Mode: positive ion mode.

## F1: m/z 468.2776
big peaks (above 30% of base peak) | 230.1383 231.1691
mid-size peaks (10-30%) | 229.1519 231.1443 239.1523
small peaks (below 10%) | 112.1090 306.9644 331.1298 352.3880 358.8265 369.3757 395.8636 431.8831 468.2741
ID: Unknown. Retention 103 s.

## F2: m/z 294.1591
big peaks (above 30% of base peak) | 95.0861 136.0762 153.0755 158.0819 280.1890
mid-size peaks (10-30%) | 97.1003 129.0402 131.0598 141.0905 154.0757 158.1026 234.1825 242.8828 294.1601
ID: By mass alone: 97.1003 C7H13+, 95.0861 C7H11+. Retention 129 s.

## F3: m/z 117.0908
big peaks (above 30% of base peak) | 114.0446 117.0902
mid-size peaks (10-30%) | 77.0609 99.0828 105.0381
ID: Tentative composition C6H13O2+. Retention 52 s.

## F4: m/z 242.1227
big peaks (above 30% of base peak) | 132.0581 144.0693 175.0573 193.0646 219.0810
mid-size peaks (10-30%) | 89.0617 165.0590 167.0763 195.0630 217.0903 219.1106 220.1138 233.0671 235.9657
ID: By mass alone: 89.0617 C4H9O2+. Retention 162 s.

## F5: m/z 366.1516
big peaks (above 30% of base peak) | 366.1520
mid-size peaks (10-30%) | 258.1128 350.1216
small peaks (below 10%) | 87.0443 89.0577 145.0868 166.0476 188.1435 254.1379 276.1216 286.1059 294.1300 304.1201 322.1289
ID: By mass alone: 87.0443 C4H7O2+. Retention 178 s.

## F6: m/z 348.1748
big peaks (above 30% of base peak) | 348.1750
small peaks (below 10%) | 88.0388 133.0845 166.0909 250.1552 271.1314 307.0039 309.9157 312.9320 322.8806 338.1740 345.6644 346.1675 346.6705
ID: By mass alone: 88.0388 C3H6NO2+. Retention 165 s.

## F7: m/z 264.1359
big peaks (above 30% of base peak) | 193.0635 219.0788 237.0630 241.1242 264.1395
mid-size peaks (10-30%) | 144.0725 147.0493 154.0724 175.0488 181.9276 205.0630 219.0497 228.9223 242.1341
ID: Precursor loses C2H7N to 219.0788, C3H9N to 205.0630. Retention 168 s.

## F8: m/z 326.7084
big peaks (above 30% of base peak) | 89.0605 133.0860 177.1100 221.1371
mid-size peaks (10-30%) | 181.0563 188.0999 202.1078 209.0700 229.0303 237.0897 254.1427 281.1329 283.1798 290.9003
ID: By mass alone: 89.0605 C4H9O2+. Retention 182 s.

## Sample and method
Species: Homo sapiens
Mass spectrometer: maXis
Sample: material: facial skin swab; clinical group: healthy; method: C18 reverse phase, ESI positive, maXis; extract: ethanol-water 1:1
Dataset: Shiseido skin samples
Accession: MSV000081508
